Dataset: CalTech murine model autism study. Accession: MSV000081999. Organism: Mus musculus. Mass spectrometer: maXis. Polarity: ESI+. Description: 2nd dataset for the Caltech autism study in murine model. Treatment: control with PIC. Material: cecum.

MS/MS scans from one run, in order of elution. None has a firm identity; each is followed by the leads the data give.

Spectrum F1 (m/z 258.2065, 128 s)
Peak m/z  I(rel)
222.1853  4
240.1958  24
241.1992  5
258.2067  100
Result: C14H28NO3+; most likely C14H27NO3 as [M+H]+. No structure assigned. This scan alone may not settle the call. (p = 0.84).
Fragment ions: 258.2067: precursor; 240.1958: C14H26NO2+ (loss of H2O); 222.1853: C14H24NO+ (loss of 2 H2O)

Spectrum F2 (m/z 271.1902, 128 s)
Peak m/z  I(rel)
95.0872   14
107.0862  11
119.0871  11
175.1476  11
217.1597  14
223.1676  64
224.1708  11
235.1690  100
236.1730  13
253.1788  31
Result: C15H27O4+; most likely C15H26O4 as [M+H]+. No structure assigned. (p = 0.80).
Fragment ions: 253.1788: C15H25O3+ (loss of H2O); 235.1690: C15H23O2+ (loss of 2 H2O); 223.1676: C14H23O2+ (loss of CH4O2); 217.1597: C15H21O+ (loss of 3 H2O); 175.1476: C13H19+ (loss of C2H8O4); 107.0862: C8H11+

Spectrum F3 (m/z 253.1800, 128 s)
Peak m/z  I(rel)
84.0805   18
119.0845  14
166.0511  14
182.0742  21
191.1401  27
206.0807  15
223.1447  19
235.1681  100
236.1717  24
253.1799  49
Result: Neutral losses: H2O to 235.1681.

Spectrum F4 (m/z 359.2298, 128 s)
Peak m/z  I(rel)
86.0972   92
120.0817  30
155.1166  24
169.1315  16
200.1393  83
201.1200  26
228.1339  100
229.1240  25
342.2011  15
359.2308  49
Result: C16H31N4O5+; most likely C16H30N4O5 as [M+H]+. No structure assigned. This scan alone may not settle the call. (p = 0.88).
Fragment ions: 359.2308: precursor; 342.2011: C16H28N3O5+ (loss of NH3); 228.1339: C10H18N3O3+; 200.1393: C9H18N3O2+; 155.1166: C8H15N2O+; 120.0817: C8H10N+; 86.0972: C5H12N+

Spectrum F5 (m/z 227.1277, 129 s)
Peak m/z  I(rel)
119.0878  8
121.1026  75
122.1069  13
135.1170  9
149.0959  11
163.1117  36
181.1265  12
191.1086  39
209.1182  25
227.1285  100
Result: Composition C12H19O4+; not identified further. This scan alone may not settle the call.

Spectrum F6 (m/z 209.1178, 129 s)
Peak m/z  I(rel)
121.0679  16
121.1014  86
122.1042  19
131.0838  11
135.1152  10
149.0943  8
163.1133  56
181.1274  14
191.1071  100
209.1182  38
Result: C12H17O3+; most likely C12H16O3 as [M+H]+. No structure assigned. This scan alone may not settle the call. (p = 0.77).
Fragment ions: 209.1182: precursor; 191.1071: C12H15O2+ (loss of H2O); 121.1014: C9H13+ (loss of C3H4O3)

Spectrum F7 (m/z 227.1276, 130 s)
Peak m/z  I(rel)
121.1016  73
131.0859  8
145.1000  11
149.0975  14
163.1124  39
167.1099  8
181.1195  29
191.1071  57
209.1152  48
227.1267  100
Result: C12H19O4+; most likely C12H18O4 as [M+H]+. No structure assigned. (p = 0.89).
Fragment ions: 227.1267: precursor; 191.1071: C12H15O2+ (loss of 2 H2O); 163.1124: C11H15O+ (loss of CH2O2 + H2O); 145.1000: C11H13+ (loss of CH6O4); 131.0859: C10H11+ (loss of C2H8O4); 121.1016: C9H13+
Ranked candidates for C12H18O4 [M+H]+: O=C(O)CC1CCC2C(CC(=O)O)CCC12 0.12; 2-[3-(carboxymethyl)-2-bicyclo[2.2.2]octanyl]acetic acid, O=C(O)CC1C2CCC(CC2)C1CC(=O)O 0.06; not listed 0.82

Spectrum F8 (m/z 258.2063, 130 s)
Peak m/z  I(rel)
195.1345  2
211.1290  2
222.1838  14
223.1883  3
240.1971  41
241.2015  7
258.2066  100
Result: C14H28NO3+; most likely C14H27NO3 as [M+H]+. No structure assigned. This scan alone may not settle the call. (p = 0.84).
Fragment ions: 258.2066: precursor; 240.1971: C14H26NO2+ (loss of H2O); 222.1838: C14H24NO+ (loss of 2 H2O)

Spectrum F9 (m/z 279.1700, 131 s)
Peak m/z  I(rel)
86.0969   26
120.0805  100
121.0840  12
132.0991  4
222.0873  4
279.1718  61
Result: Tentatively H-Phe-Leu-OH, CC(C)CC(NC(=O)C(N)Cc1ccccc1)C(=O)O or a related isomer (C15H22N2O3, [M+H]+). (p = 0.53).
Fragment ions: 279.1718: precursor; 120.0805: C8H10N+; 86.0969: C5H12N+

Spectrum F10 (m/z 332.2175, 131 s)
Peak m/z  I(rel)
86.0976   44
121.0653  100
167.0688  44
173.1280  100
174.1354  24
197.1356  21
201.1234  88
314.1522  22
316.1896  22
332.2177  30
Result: C15H30N3O5+; most likely C15H29N3O5 as [M+H]+. No structure assigned. Likely class: Carboxylic acids and derivatives. This scan alone may not settle the call. (p = 0.93).
Fragment ions: 332.2177: precursor; 201.1234: C9H17N2O3+; 173.1280: C8H17N2O2+; 121.0653: C8H9O+; 86.0976: C5H12N+
Ranked candidates for C15H29N3O5 [M+H]+: Ser-Leu-Leu, CC(C)CC(NC(=O)C(CC(C)C)NC(=O)C(N)CO)C(=O)O 0.21; Ser-Leu-Ile, CCC(C)C(NC(=O)C(CC(C)C)NC(=O)C(N)CO)C(=O)O 0.09; Ser-Ile-Leu, CCC(C)C(NC(=O)C(N)CO)C(=O)NC(CC(C)C)C(=O)O 0.06; Ser-Ile-Ile, CCC(C)C(NC(=O)C(NC(=O)C(N)CO)C(C)CC)C(=O)O 0.04; not listed 0.60

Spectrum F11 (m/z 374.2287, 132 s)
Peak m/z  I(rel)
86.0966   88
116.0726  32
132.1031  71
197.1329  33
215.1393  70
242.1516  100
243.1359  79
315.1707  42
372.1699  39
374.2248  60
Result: Best ion formula, uncertain: C17H32N3O6+. (p = 0.56).
Fragment ions: 374.2248: precursor; 215.1393: C10H19N2O3+; 197.1329: C15H17+; 132.1031: C6H14NO2+; 86.0966: C5H12N+
Ranked candidates for C17H31N3O6 [M+H]+: Ile-Glu-Ile, CCC(C)C(N)C(=O)NC(CCC(=O)O)C(=O)NC(C(=O)O)C(C)CC 0.08; Glu-Ile-Leu, CCC(C)C(NC(=O)C(N)CCC(=O)O)C(=O)NC(CC(C)C)C(=O)O 0.07; Leu-Glu-Ile, CCC(C)C(NC(=O)C(CCC(=O)O)NC(=O)C(N)CC(C)C)C(=O)O 0.06; Glu-Leu-Ile, CCC(C)C(NC(=O)C(CC(C)C)NC(=O)C(N)CCC(=O)O)C(=O)O 0.04; not listed 0.75

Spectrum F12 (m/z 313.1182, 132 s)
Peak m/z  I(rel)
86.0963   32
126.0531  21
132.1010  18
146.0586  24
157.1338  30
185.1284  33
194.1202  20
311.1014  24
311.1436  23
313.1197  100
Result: Fragments with one fitting formula: 86.0963 C5H12N+.

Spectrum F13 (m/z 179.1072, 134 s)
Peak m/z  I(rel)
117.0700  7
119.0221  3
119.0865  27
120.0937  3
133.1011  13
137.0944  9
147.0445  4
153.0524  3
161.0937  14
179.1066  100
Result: Best ion formula, uncertain: C11H15O2+. Possibly formed in the source. (p = 0.88).
Fragment ions: 179.1066: precursor; 133.1011: C10H13+ (loss of CH2O2); 119.0865: C9H11+ (loss of C2H4O2); 117.0700: C9H9+ (loss of C2H6O2)

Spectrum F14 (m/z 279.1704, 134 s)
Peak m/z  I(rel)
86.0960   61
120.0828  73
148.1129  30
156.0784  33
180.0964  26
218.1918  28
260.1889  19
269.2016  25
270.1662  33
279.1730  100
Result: Fragments with one fitting formula: 148.1129 C10H14N+, 86.0960 C5H12N+.

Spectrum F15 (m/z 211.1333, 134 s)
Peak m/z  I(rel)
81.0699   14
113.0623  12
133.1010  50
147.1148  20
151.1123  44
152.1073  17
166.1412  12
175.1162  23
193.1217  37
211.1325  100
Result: Composition C12H19O3+; not identified further.

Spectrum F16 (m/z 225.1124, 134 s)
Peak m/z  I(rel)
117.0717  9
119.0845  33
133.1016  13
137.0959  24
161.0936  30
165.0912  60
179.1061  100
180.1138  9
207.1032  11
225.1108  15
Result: C12H17O4+; most likely C12H16O4 as [M+H]+. No structure assigned. (p = 0.81).
Fragment ions: 225.1108: precursor; 207.1032: C12H15O3+ (loss of H2O); 179.1061: C11H15O2+ (loss of CH2O2); 165.0912: C10H13O2+ (loss of C2H4O2); 137.0959: C9H13O+ (loss of C3H4O3); 133.1016: C10H13+ (loss of C2H4O4); 119.0845: C9H11+

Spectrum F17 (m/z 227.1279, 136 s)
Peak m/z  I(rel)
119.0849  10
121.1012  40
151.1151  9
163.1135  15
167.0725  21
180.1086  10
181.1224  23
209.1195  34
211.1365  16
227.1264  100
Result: Composition C12H19O4+; not identified further.

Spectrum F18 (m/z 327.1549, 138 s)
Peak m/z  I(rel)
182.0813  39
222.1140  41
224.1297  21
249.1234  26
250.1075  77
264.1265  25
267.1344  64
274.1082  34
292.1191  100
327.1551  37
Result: Best ion formula, uncertain: C15H23N2O6+. (p = 0.52).
Fragment ions: 327.1551: precursor; 292.1191: C15H18NO5+ (loss of H2O + NH3); 274.1082: C15H16NO4+ (loss of 2 H2O + NH3); 267.1344: C13H19N2O4+ (loss of C2H4O2); 250.1075: C13H16NO4+ (loss of C2H7NO2); 249.1234: C13H17N2O3+ (loss of C2H6O3); 224.1297: C12H18NO3+; 222.1140: C12H16NO3+; 182.0813: C9H12NO3+

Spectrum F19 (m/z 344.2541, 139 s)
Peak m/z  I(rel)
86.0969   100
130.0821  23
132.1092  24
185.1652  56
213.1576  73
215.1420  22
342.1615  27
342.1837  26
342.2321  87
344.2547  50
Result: Composition C17H34N3O4+; not identified further. This scan alone may not settle the call.

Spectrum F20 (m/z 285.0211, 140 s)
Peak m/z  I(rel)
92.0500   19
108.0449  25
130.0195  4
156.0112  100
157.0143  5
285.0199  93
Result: Likely Sulfachloropyridazine, Nc1ccc(S(=O)(=O)Nc2ccc(Cl)nn2)cc1 (C10H9ClN4O2S, [M+H]+). (p = 0.89).
Fragment ions: 285.0199: precursor; 156.0112: C6H6NO2S+ from *S(=O)(=O)c1ccc(N)cc1; 108.0449: C6H6NO+; 92.0500: C6H6N+ from *c1ccc(N)cc1
Ranked candidates for C10H9ClN4O2S [M+H]+: Sulfachloropyridazine, Nc1ccc(S(=O)(=O)Nc2ccc(Cl)nn2)cc1 0.89; Sulfaclozine, Nc1ccc(S(=O)(=O)Nc2cncc(Cl)n2)cc1 0.04; not listed 0.07

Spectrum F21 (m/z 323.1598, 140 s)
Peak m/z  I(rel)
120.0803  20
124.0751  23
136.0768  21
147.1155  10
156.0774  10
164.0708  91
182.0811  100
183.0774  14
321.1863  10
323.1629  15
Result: Best ion formula, uncertain: C16H23N2O5+. This scan alone may not settle the call. (p = 0.84).
Fragment ions: 323.1629: precursor; 183.0774: C8H11N2O3+; 182.0811: C9H12NO3+; 164.0708: C9H10NO2+; 147.1155: C11H15+; 136.0768: C8H10NO+; 124.0751: C7H10NO+; 120.0803: C8H10N+

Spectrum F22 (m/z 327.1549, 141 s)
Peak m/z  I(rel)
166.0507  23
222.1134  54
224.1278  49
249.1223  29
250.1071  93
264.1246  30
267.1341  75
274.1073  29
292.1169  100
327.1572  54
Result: Best ion formula, uncertain: C15H23N2O6+. (p = 0.52).
Fragment ions: 327.1572: precursor; 292.1169: C15H18NO5+ (loss of H2O + NH3); 274.1073: C15H16NO4+ (loss of 2 H2O + NH3); 267.1341: C13H19N2O4+ (loss of C2H4O2); 264.1246: C14H18NO4+ (loss of CH5NO2); 250.1071: C13H16NO4+ (loss of C2H7NO2); 249.1223: C13H17N2O3+ (loss of C2H6O3); 224.1278: C12H18NO3+; 222.1134: C12H16NO3+; 166.0507: C8H8NO3+

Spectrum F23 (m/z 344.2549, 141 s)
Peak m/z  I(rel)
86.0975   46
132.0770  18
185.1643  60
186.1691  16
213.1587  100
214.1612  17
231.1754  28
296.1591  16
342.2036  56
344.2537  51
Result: Tentatively Leu-Ile-Val, CCC(C)C(NC(=O)C(N)CC(C)C)C(=O)NC(C(=O)O)C(C)C or a related isomer (C17H33N3O4, [M+H]+). This scan alone may not settle the call. (p = 0.51).
Fragment ions: 344.2537: precursor; 231.1754: C16H23O+; 213.1587: C11H21N2O2+; 185.1643: C10H21N2O+; 132.0770: C4H10N3O2+; 86.0975: C5H12N+

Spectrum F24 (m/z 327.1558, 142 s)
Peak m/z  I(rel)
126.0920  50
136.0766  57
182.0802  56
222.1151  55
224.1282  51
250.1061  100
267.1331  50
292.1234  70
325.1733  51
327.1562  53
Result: Composition C15H23N2O6+; not identified further. This scan alone may not settle the call. (p = 0.96).
Fragment ions: 327.1562: precursor; 267.1331: C13H19N2O4+ (loss of C2H4O2); 250.1061: C13H16NO4+ (loss of C2H7NO2); 224.1282: C12H18NO3+; 182.0802: C9H12NO3+; 136.0766: C8H10NO+; 126.0920: C7H12NO+

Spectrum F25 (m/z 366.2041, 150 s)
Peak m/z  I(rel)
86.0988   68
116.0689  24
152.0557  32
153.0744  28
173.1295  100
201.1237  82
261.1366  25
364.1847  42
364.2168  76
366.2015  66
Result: Best ion formula, uncertain: C18H28N3O5+. This scan alone may not settle the call. (p = 0.82).
Fragment ions: 366.2015: precursor; 201.1237: C9H17N2O3+; 173.1295: C8H17N2O2+; 152.0557: C4H10NO5+
Ranked candidates for C18H27N3O5 [M+H]+: Ser-Ile-Phe, CCC(C)C(NC(=O)C(N)CO)C(=O)NC(Cc1ccccc1)C(=O)O 0.11; Ser-Leu-Phe, CC(C)CC(NC(=O)C(N)CO)C(=O)NC(Cc1ccccc1)C(=O)O 0.09; CC(C)CC(NC(=O)C(O)CN)C(=O)NC(Cc1ccccc1)C(=O)O 0.05; Leu-Ser-Phe, CC(C)CC(N)C(=O)NC(CO)C(=O)NC(Cc1ccccc1)C(=O)O 0.05; Thr-Val-Phe, CC(C)C(NC(=O)C(N)C(C)O)C(=O)NC(Cc1ccccc1)C(=O)O 0.04; not listed 0.66

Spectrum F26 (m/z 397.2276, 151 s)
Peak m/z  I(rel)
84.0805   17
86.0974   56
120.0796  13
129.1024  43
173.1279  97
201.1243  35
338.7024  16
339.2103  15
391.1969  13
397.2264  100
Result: Fragments with one fitting formula: 86.0974 C5H12N+, 84.0805 C5H10N+. Tentative formulas, best first: C19H33N4O3S+, score 0.10.

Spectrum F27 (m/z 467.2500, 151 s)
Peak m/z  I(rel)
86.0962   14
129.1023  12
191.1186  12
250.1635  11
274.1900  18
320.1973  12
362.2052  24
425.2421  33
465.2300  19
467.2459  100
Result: Neutral losses: C2H2O to 425.2421. Fragments with one fitting formula: 86.0962 C5H12N+.

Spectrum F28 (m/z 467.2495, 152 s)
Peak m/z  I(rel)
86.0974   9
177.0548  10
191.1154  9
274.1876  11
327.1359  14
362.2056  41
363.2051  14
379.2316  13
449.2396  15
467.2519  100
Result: Neutral losses: H2O to 449.2396. Fragments with one fitting formula: 86.0974 C5H12N+.

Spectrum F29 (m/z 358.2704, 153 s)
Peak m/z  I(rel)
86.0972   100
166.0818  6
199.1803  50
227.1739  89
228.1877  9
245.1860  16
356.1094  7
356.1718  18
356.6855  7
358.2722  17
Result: C18H36N3O4+; most likely C18H35N3O4 as [M+H]+. No structure assigned. (p = 0.93).
Fragment ions: 358.2722: precursor; 245.1860: C12H25N2O3+; 227.1739: C12H23N2O2+; 199.1803: C11H23N2O+; 166.0818: C4H12N3O4+; 86.0972: C5H12N+
Ranked candidates for C18H35N3O4 [M+H]+: Leu-leu-leu, CC(C)CC(N)C(=O)NC(CC(C)C)C(=O)NC(CC(C)C)C(=O)O 0.14; Ile-Ile-Ile, CCC(C)C(N)C(=O)NC(C(=O)NC(C(=O)O)C(C)CC)C(C)CC 0.04; Ile-Leu-Leu, CCC(C)C(N)C(=O)NC(CC(C)C)C(=O)NC(CC(C)C)C(=O)O 0.03; Leu-Ile-Leu, CCC(C)C(NC(=O)C(N)CC(C)C)C(=O)NC(CC(C)C)C(=O)O 0.03; not listed 0.76

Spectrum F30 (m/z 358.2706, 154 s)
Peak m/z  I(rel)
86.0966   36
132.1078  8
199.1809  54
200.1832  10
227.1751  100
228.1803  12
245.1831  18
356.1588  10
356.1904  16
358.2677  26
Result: Best ion formula, uncertain: C18H36N3O4+. This scan alone may not settle the call. (p = 0.81).
Fragment ions: 358.2677: precursor; 227.1751: C12H23N2O2+; 199.1809: C11H23N2O+; 86.0966: C5H12N+
Ranked candidates for C18H35N3O4 [M+H]+: Leu-leu-leu, CC(C)CC(N)C(=O)NC(CC(C)C)C(=O)NC(CC(C)C)C(=O)O 0.07; Ile-Ile-Ile, CCC(C)C(N)C(=O)NC(C(=O)NC(C(=O)O)C(C)CC)C(C)CC 0.05; Ile-Ile-Leu, CCC(C)C(N)C(=O)NC(C(=O)NC(CC(C)C)C(=O)O)C(C)CC 0.04; Leu-Ile-Ile, CCC(C)C(NC(=O)C(NC(=O)C(N)CC(C)C)C(C)CC)C(=O)O 0.04; Ile-Leu-Leu, CCC(C)C(N)C(=O)NC(CC(C)C)C(=O)NC(CC(C)C)C(=O)O 0.03; not listed 0.77
